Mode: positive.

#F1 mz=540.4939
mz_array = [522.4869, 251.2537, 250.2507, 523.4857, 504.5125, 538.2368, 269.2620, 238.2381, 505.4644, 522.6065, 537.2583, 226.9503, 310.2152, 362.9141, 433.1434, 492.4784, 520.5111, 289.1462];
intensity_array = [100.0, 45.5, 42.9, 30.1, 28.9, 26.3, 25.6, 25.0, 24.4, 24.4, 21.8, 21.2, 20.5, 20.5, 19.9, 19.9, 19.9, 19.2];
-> Tentative composition C33H66NO4+. This scan alone may not settle the call. Much of the strong signal is not assigned to this ion. Observed at 580 s.

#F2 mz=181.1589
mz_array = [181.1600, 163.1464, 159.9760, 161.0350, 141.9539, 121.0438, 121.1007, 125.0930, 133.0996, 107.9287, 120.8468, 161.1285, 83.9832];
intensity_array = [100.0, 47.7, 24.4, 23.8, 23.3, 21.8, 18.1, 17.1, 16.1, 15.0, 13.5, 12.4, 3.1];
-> Tentative composition C12H21O+. This scan alone may not settle the call. Observed at 358 s.

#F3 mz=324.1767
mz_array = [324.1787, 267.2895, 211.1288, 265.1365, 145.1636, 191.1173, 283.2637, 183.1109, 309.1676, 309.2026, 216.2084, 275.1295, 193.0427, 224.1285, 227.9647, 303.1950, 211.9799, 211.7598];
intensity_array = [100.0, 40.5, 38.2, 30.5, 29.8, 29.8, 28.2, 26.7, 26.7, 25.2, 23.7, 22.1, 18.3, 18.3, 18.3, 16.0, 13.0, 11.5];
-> Tentative composition C15H27NNaO5+. This ion alone may not settle the call. Observed at 251 s.

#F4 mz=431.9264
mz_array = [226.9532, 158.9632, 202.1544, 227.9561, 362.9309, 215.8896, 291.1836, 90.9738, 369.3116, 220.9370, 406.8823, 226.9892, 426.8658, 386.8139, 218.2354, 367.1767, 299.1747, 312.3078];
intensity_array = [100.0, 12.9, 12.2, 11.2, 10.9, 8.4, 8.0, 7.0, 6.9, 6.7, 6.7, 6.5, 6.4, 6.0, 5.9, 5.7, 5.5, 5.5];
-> Likely inorganic or metal-containing ion. Estimated probability 0.65. Observed at 598 s.

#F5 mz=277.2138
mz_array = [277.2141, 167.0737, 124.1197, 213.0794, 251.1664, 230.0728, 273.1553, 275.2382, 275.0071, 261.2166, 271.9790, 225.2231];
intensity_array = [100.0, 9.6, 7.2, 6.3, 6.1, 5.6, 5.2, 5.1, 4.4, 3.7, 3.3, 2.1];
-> Tentative composition C16H30NaO2+. Observed at 441 s.

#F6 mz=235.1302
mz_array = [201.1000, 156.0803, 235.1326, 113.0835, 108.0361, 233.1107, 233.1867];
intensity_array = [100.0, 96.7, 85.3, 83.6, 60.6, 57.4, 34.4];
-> Tentative composition C12H20NaO3+. This ion alone may not settle the call. Much of the strong signal is not assigned to this ion. Observed at 239 s.

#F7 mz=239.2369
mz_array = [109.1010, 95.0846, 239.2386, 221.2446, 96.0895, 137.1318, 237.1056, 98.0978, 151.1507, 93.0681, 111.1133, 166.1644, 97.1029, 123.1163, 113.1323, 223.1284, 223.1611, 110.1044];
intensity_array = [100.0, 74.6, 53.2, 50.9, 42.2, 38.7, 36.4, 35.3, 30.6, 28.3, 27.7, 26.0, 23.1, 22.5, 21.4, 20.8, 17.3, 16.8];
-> Ion formula C16H31O+; adduct and structure open. Much of the strong signal is not assigned to this ion. Observed at 469 s.

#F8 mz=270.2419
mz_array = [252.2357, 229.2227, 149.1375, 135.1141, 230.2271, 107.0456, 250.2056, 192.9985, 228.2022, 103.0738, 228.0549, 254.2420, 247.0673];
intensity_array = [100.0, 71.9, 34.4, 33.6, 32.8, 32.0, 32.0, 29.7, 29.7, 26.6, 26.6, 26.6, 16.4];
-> Tentative composition C16H32NO2+. This ion alone may not settle the call. Much of the strong signal is not assigned to this ion. Observed at 263 s.

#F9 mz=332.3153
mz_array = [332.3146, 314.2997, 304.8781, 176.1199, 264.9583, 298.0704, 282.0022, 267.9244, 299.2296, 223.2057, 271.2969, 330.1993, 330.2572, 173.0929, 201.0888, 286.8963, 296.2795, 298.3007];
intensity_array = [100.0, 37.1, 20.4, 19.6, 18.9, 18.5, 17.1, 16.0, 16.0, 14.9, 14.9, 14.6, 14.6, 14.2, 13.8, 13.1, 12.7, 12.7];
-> Tentative composition C19H42NO3+. This ion alone may not settle the call. Observed at 339 s.

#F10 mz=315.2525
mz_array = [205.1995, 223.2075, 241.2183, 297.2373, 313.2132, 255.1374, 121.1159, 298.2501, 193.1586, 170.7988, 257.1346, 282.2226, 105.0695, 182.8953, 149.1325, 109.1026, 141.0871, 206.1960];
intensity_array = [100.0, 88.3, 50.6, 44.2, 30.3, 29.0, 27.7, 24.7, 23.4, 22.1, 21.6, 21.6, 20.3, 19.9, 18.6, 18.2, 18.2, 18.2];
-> Tentative composition C18H35O4+. Much of the strong signal is not assigned to this ion. Observed at 393 s.

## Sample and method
Sample origin: Homo sapiens
MS platform: maXis
Preparation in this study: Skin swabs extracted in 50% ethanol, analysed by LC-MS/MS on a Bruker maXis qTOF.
Sample: material: facial skin swab; time: day 6
Title: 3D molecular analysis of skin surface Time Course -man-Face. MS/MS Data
